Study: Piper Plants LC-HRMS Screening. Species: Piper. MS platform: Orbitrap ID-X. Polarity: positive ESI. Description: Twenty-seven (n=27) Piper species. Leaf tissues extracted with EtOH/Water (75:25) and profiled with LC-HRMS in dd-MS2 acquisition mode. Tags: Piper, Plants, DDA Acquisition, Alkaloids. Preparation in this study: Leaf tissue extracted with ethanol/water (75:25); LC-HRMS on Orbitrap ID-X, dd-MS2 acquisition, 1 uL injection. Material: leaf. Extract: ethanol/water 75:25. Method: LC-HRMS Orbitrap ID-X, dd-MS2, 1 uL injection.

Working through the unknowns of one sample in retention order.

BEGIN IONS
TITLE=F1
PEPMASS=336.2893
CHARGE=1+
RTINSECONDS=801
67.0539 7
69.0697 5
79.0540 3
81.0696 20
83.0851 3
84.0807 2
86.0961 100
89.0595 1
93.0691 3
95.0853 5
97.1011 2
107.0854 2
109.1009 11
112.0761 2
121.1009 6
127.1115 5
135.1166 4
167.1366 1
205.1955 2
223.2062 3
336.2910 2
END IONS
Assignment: A weak lead: FA 16:2;O amide of piperidine, C21H37NO2, [M+H]+.
Assigned peaks: m/z 336.2910 C21H38NO2+ (precursor); m/z 127.1115 C8H15O+; m/z 121.1009 C9H13+; m/z 109.1009 C8H13+; m/z 95.0853 C7H11+; m/z 86.0961 C5H12N+; m/z 81.0696 C6H9+; m/z 69.0697 C5H9+; m/z 67.0539 C5H7+

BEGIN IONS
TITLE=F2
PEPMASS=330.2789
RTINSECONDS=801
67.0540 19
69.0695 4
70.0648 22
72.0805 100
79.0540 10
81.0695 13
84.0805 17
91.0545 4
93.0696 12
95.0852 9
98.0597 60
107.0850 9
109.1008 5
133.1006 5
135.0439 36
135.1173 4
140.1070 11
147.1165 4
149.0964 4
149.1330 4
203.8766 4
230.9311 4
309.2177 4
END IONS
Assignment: A weak lead: FA 18:4 amide of pyrrolidine, C22H35NO, [M+H]+.
Assigned peaks: m/z 147.1165 C11H15+ (C11H21NO lost); m/z 140.1070 C8H14NO+ (C14H22 lost); m/z 135.1173 C10H15+ (C12H21NO lost); m/z 133.1006 C10H13+ (C12H23NO lost); m/z 109.1008 C8H13+; m/z 107.0850 C8H11+; m/z 98.0597 C5H8NO+; m/z 95.0852 C7H11+; m/z 93.0696 C7H9+; m/z 91.0545 C7H7+; m/z 84.0805 C5H10N+; m/z 81.0695 C6H9+; m/z 79.0540 C6H7+; m/z 72.0805 C4H10N+; m/z 70.0648 C4H8N+; m/z 69.0695 C5H9+; m/z 67.0540 C5H7+

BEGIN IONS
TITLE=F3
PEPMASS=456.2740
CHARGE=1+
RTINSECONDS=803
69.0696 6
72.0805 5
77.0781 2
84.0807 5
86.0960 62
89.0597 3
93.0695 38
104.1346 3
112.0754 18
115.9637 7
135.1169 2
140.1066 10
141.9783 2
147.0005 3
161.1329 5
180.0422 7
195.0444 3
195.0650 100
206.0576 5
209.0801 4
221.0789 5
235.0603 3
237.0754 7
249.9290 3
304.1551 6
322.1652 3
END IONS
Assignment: Best ion formula, uncertain: C27H38NO5+.
Assigned peaks: m/z 237.0754 C12H13O5+; m/z 209.0801 C11H13O4+; m/z 195.0650 C10H11O4+; m/z 161.1329 C12H17+; m/z 140.1066 C8H14NO+; m/z 112.0754 C6H10NO+; m/z 93.0695 C7H9+; m/z 86.0960 C5H12N+; m/z 84.0807 C5H10N+; m/z 72.0805 C4H10N+; m/z 69.0696 C5H9+
Structure candidates for C27H39NO6 [M+H-H2O]+, most likely first: Prednisolamate, CCN(CC)CC(=O)OCC(=O)C1(O)CCC2C3CCC4=CC(=O)C=CC4(C)C3C(O)CC21C 0.30; not listed 0.70

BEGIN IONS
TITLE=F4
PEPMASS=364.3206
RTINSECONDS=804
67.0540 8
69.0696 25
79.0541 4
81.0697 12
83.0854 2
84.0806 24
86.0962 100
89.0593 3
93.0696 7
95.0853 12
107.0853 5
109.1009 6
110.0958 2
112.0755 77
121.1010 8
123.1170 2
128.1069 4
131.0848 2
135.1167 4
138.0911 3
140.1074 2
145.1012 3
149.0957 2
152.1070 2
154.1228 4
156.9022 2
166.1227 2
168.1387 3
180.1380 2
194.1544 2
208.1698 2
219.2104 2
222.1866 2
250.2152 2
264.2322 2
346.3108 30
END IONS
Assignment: A weak lead: FA 18:2;O amide of piperidine, C23H41NO2, [M+H]+.
Assigned peaks: m/z 346.3108 C23H40NO+ (H2O lost); m/z 135.1167 C10H15+; m/z 128.1069 C7H14NO+; m/z 121.1010 C9H13+; m/z 112.0755 C6H10NO+; m/z 109.1009 C8H13+; m/z 107.0853 C8H11+; m/z 95.0853 C7H11+; m/z 93.0696 C7H9+; m/z 86.0962 C5H12N+; m/z 84.0806 C5H10N+; m/z 81.0697 C6H9+; m/z 69.0696 C5H9+; m/z 67.0540 C5H7+

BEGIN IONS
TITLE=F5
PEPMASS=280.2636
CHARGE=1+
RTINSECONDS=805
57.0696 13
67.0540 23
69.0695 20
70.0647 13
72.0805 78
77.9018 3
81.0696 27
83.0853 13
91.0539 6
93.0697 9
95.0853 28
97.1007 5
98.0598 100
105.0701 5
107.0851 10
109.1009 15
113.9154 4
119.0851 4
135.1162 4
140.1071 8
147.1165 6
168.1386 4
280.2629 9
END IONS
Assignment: A weak lead: FA 14:1 amide of pyrrolidine, C18H33NO, [M+H]+.
Assigned peaks: m/z 280.2629 C18H34NO+ (precursor); m/z 168.1386 C10H18NO+ (C8H16 lost); m/z 147.1165 C11H15+ (C7H19NO lost); m/z 140.1071 C8H14NO+ (C10H20 lost); m/z 119.0851 C9H11+ (C9H23NO lost); m/z 109.1009 C8H13+ (C10H21NO lost); m/z 107.0851 C8H11+ (C10H23NO lost); m/z 105.0701 C8H9+ (C10H25NO lost); m/z 98.0598 C5H8NO+ (C13H26 lost); m/z 97.1007 C7H13+ (C11H21NO lost); m/z 95.0853 C7H11+ (C11H23NO lost); m/z 93.0697 C7H9+ (C11H25NO lost); m/z 91.0539 C7H7+ (C11H27NO lost); m/z 83.0853 C6H11+ (C12H23NO lost); m/z 81.0696 C6H9+ (C12H25NO lost); m/z 72.0805 C4H10N+; m/z 70.0647 C4H8N+; m/z 69.0695 C5H9+; m/z 67.0540 C5H7+; m/z 57.0696 C4H9+

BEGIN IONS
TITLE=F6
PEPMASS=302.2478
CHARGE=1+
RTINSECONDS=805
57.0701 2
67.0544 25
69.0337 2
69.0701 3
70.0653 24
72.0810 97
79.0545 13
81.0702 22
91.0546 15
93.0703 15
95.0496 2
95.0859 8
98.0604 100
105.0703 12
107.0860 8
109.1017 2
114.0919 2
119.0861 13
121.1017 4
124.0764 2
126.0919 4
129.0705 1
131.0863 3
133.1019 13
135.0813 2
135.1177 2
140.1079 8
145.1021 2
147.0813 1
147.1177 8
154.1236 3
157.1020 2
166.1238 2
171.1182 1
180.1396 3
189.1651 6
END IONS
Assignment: A weak lead: FA 16:4 amide of pyrrolidine, C20H31NO, [M+H]+.
Assigned peaks: m/z 126.0919 C7H12NO+ (C13H20 lost); m/z 121.1017 C9H13+ (C11H19NO lost); m/z 119.0861 C9H11+ (C11H21NO lost); m/z 107.0860 C8H11+ (C12H21NO lost); m/z 105.0703 C8H9+ (C12H23NO lost); m/z 98.0604 C5H8NO+; m/z 95.0859 C7H11+; m/z 93.0703 C7H9+; m/z 91.0546 C7H7+; m/z 81.0702 C6H9+; m/z 79.0545 C6H7+; m/z 72.0810 C4H10N+; m/z 70.0653 C4H8N+; m/z 67.0544 C5H7+

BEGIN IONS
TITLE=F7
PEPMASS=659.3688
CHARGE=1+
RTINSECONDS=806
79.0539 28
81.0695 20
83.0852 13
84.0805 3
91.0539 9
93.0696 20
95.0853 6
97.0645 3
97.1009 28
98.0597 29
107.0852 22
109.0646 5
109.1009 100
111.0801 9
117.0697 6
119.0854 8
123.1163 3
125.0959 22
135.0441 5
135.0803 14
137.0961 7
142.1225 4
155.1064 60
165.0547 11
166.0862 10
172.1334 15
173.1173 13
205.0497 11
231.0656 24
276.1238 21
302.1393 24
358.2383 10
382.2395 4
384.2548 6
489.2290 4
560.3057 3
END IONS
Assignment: Small ions: 173.1173 C9H17O3+, 172.1334 C9H18NO2+, 166.0862 C9H12NO2+, 155.1064 C9H15O2+, 137.0961 C9H13O+, 135.0803 C9H11O+, 125.0959 C8H13O+, 119.0854 C9H11+, 117.0697 C9H9+, 111.0801 C7H11O+, 109.1009 C8H13+, 107.0852 C8H11+, 98.0597 C5H8NO+, 97.1009 C7H13+, 95.0853 C7H11+, 93.0696 C7H9+, 91.0539 C7H7+, 83.0852 C6H11+, 81.0695 C6H9+, 79.0539 C6H7+. No confident formula. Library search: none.

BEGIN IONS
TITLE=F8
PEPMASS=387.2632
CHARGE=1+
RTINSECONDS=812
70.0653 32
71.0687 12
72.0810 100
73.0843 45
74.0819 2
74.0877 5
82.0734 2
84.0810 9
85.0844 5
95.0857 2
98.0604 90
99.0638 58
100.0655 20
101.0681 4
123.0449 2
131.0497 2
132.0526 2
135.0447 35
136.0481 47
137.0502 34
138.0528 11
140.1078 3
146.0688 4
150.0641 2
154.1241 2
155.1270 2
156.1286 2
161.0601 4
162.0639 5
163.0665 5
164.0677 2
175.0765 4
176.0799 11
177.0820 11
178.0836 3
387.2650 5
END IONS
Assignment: Small ions: 98.0604 C5H8NO+, 84.0810 C5H10N+, 72.0810 C4H10N+, 70.0653 C4H8N+. No confident formula. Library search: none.

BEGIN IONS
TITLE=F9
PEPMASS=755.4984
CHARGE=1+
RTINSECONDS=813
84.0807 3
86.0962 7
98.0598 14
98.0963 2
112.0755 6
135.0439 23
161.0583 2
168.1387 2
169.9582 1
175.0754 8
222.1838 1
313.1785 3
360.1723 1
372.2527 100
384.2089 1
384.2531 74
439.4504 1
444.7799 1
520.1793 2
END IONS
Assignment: Small ions: 112.0755 C6H10NO+, 98.0598 C5H8NO+, 86.0962 C5H12N+. Formula candidates: C47H67N2O6+ (85% of fragment height). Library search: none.

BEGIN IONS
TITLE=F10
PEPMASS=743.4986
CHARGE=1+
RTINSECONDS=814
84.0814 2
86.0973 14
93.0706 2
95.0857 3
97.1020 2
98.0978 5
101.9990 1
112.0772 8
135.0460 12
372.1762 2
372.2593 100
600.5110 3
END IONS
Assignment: Best ion formula, uncertain: C46H67N2O6+. Another ion of the same compound would help confirm this.

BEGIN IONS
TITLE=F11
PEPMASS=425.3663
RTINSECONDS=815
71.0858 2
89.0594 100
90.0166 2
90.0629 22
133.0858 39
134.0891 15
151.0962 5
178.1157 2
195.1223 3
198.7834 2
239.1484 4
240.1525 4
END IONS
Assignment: Likely Laureth-5, CCCCCCCCCCCCOCCOCCOCCOCCOCCO or a close isomer (C22H46O6, [M+NH4]+). The selected precursor is its M+1 isotope peak.

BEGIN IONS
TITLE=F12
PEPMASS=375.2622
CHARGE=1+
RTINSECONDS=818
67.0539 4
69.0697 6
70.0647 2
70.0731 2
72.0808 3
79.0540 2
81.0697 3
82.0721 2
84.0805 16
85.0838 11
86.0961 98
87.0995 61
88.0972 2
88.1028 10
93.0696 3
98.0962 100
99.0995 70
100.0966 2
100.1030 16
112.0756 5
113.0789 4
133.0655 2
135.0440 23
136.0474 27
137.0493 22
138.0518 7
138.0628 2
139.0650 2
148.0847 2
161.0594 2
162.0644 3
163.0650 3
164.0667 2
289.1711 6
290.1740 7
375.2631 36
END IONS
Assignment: Small ions: 98.0962 C6H12N+, 86.0961 C5H12N+, 84.0805 C5H10N+, 69.0697 C5H9+. No confident formula. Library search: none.

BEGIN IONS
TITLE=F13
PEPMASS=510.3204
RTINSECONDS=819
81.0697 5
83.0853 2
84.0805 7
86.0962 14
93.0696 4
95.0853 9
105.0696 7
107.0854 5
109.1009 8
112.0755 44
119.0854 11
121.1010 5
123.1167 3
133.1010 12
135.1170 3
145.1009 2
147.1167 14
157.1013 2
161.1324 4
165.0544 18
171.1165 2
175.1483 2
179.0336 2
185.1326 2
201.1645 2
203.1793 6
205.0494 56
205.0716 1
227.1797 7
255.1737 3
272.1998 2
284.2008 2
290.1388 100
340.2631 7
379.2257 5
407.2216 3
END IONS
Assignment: Formula candidates: C31H44NO5+ (100% of fragment height). If C31H44NO5+: main product ions: 379.2257 C25H31O3+, 340.2631 C23H34NO+, 290.1388 C16H20NO4+, 227.1797 C17H23+, 205.0494 C11H9O4+, 203.1793 C15H23+, 165.0544 C9H9O3+, 161.1324 C12H17+, 147.1167 C11H15+, 133.1010 C10H13+, 121.1010 C9H13+, 119.0854 C9H11+, 112.0755 C6H10NO+, 109.1009 C8H13+, 107.0854 C8H11+, 105.0696 C8H9+, 95.0853 C7H11+, 86.0962 C5H12N+, 84.0805 C5H10N+, 81.0697 C6H9+. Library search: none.

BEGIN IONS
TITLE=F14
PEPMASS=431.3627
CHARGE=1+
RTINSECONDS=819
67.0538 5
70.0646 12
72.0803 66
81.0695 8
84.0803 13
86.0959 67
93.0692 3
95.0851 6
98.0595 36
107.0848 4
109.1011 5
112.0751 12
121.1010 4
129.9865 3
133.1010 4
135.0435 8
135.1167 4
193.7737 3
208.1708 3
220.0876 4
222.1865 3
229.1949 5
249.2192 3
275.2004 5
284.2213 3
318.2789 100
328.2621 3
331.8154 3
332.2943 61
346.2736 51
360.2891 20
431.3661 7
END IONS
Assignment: Best ion formula, uncertain: C27H47N2O2+.
Assigned peaks: m/z 431.3661 C27H47N2O2+ (precursor); m/z 360.2891 C23H38NO2+ (C4H9N lost); m/z 346.2736 C22H36NO2+ (C5H11N lost); m/z 332.2943 C22H38NO+ (C5H9NO lost); m/z 318.2789 C21H36NO+ (C6H11NO lost); m/z 275.2004 C18H27O2+ (C9H20N2 lost); m/z 229.1949 C17H25+; m/z 135.1167 C10H15+; m/z 135.0435 C8H7O2+; m/z 133.1010 C10H13+; m/z 121.1010 C9H13+; m/z 112.0751 C6H10NO+; m/z 109.1011 C8H13+; m/z 98.0595 C5H8NO+; m/z 95.0851 C7H11+; m/z 86.0959 C5H12N+; m/z 84.0803 C5H10N+; m/z 81.0695 C6H9+; m/z 72.0803 C4H10N+; m/z 70.0646 C4H8N+; m/z 67.0538 C5H7+

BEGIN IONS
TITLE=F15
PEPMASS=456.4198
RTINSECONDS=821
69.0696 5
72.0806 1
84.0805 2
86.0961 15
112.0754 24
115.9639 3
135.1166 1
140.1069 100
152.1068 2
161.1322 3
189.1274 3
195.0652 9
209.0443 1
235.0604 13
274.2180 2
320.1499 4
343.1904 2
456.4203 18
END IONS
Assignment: Best ion formula, uncertain: C31H54NO+.
Assigned peaks: m/z 456.4203 C31H54NO+ (precursor); m/z 140.1069 C8H14NO+; m/z 112.0754 C6H10NO+; m/z 86.0961 C5H12N+; m/z 69.0696 C5H9+

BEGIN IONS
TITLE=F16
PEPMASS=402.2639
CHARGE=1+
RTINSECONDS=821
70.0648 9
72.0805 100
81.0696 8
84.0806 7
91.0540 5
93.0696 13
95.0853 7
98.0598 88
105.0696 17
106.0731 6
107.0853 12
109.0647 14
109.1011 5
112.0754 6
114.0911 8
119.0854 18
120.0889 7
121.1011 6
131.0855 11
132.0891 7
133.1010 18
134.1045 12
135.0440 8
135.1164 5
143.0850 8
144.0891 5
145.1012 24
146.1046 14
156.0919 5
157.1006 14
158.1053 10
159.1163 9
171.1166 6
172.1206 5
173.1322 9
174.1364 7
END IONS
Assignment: Best ion formula, uncertain: C24H36NO4+.
Assigned peaks: m/z 173.1322 C13H17+; m/z 171.1166 C13H15+; m/z 159.1163 C12H15+; m/z 157.1006 C12H13+; m/z 145.1012 C11H13+; m/z 143.0850 C11H11+; m/z 135.1164 C10H15+; m/z 135.0440 C8H7O2+; m/z 133.1010 C10H13+; m/z 131.0855 C10H11+; m/z 121.1011 C9H13+; m/z 119.0854 C9H11+; m/z 114.0911 C6H12NO+; m/z 112.0754 C6H10NO+; m/z 109.1011 C8H13+; m/z 109.0647 C7H9O+; m/z 107.0853 C8H11+; m/z 105.0696 C8H9+; m/z 98.0598 C5H8NO+; m/z 95.0853 C7H11+; m/z 93.0696 C7H9+; m/z 91.0540 C7H7+; m/z 84.0806 C5H10N+; m/z 81.0696 C6H9+; m/z 72.0805 C4H10N+; m/z 70.0648 C4H8N+
